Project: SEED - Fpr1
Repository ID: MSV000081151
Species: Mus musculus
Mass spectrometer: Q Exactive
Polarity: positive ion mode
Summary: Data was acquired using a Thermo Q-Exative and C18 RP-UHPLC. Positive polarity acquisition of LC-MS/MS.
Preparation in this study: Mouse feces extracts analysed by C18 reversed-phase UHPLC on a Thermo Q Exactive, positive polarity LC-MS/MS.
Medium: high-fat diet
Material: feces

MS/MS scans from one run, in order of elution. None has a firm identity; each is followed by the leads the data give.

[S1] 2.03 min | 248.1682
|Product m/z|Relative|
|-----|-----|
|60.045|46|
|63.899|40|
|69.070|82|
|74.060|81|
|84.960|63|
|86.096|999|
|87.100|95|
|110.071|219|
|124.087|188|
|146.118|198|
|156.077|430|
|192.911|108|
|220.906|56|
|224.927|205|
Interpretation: Ion formula probably C11H23N2O4+. The selected precursor is its M+1 isotope peak. Estimated probability 0.70.

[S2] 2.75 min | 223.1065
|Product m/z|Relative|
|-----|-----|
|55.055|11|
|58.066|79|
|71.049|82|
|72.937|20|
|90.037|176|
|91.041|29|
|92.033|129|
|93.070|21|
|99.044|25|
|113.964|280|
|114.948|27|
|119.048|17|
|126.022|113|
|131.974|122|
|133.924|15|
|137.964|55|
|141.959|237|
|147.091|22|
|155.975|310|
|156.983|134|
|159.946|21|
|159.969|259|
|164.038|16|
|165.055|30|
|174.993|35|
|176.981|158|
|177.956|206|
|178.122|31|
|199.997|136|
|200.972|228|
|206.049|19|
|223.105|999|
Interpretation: By mass alone: 147.091 C9H11N2+, 99.044 C5H7O2+, 93.070 C7H9+, 71.049 C4H7O+, 58.066 C3H8N+. Formula: undetermined. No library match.

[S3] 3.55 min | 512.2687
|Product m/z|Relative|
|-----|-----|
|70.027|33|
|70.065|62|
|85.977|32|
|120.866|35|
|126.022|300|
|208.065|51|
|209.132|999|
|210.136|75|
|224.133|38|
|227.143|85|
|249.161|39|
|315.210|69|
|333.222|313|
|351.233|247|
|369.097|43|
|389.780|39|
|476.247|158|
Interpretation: Ion C26H42NO7S+, likely [M+H]+ of C26H41NO7S; structure open. Likely class: Steroids and steroid derivatives. Estimated probability 0.70.
Ranked candidates for C26H41NO7S [M+H]+: CC(CCC(=O)NCCS(=O)(=O)O)C1CCC2C3C(O)CC4=CC(=O)CCC4(C)C3CC(O)C12C (in silico): 0.11 | other: 0.89
Peak assignments: 476.247 C26H38NO5S+ loss of 2 H2O | 351.233 C24H31O2+ | 333.222 C24H29O+ | 315.210 C24H27+ | 227.143 C16H19O+ | 209.132 C16H17+ | 208.065 C7H14NO4S+ | 126.022 C2H8NO3S+ | 70.065 C4H8N+

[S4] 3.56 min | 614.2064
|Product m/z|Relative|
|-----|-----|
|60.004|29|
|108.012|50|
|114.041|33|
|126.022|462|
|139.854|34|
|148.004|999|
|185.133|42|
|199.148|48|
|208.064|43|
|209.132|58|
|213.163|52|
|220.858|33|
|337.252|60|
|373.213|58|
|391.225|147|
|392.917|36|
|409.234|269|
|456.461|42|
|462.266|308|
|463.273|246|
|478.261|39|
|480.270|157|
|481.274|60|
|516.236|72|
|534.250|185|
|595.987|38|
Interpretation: Ion formula probably C26H41NNaO10S2+. This ion alone may not settle the call. Estimated probability 0.88.
Peak assignments: 534.250 C26H41NNaO7S+ loss of SO3 | 480.270 C24H41NaO8+• | 409.234 C24H34NaO4+ | 337.252 C24H33O+ | 213.163 C16H21+ | 209.132 C16H17+ | 208.064 C7H14NO4S+ | 199.148 C15H19+ | 185.133 C14H17+ | 148.004 C2H7NNaO3S+ | 126.022 C2H8NO3S+ | 108.012 C2H6NO2S+

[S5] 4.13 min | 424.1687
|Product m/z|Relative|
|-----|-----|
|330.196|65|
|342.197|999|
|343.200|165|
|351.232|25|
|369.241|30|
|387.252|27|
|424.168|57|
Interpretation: Ranked ion formulas (unconfirmed): C23H26N3O3S+, score 0.37. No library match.

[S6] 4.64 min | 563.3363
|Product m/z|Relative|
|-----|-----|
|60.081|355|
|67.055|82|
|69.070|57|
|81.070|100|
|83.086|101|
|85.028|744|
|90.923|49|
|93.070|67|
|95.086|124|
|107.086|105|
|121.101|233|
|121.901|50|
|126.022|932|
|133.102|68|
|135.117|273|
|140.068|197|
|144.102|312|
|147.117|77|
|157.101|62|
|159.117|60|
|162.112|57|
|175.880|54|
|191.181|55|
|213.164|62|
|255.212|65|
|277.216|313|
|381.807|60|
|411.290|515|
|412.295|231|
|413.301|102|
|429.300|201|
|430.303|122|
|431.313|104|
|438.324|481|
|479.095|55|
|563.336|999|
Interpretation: Ion C27H51N2O8S+, likely [M+H]+ of C27H50N2O8S; structure open. Estimated probability 0.90.
Ranked candidates for C27H50N2O8S [M+H]+: C[N+](C)(C)CC(CC(=O)[O-])OC(=O)CCCCCCCC=CCCCCCCCC(=O)NCCS(=O)(=O)O (in silico): 0.19 | other: 0.81
Peak assignments: 563.336 C27H51N2O8S+ precursor | 438.324 C22H48NO5S+ | 431.313 C22H43N2O6+ | 413.301 C22H41N2O5+ | 411.290 C19H43N2O5S+ | 277.216 C18H29O2+ | 213.164 C16H21+ | 162.112 C7H16NO3+ | 159.117 C12H15+ | 157.101 C12H13+ | 147.117 C11H15+ | 144.102 C7H14NO2+ | 135.117 C10H15+ | 133.102 C10H13+ | 126.022 C2H8NO3S+ | 121.101 C9H13+ | 107.086 C8H11+ | 95.086 C7H11+ | 93.070 C7H9+ | 85.028 C4H5O2+ | 83.086 C6H11+ | 81.070 C6H9+ | 69.070 C5H9+ | 67.055 C5H7+ | 60.081 C3H10N+

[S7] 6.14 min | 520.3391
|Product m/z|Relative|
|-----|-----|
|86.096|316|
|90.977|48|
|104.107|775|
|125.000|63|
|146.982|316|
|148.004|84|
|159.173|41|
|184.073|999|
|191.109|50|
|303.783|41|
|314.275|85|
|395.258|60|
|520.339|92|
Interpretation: A weak lead: LPC 18:2, C26H50NO7P, [M+H]+. Estimated probability 0.52.
Peak assignments: 520.339 C26H51NO7P+ precursor | 184.073 C5H15NO4P+ | 125.000 C2H6O4P+ | 104.107 C5H14NO+ | 86.096 C5H12N+

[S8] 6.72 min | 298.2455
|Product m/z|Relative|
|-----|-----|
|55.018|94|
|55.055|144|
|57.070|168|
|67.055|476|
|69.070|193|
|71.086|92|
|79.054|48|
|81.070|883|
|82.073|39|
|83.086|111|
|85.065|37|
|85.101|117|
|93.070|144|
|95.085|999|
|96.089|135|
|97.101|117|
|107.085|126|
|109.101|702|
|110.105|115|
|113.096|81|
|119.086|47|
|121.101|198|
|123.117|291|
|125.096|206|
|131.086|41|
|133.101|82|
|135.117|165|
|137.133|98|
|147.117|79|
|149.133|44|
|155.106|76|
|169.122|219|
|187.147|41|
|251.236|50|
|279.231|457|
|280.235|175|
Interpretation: Ion formula C18H33O3+; adduct and structure open. The selected precursor is its M+1 isotope peak. Estimated probability 0.98.
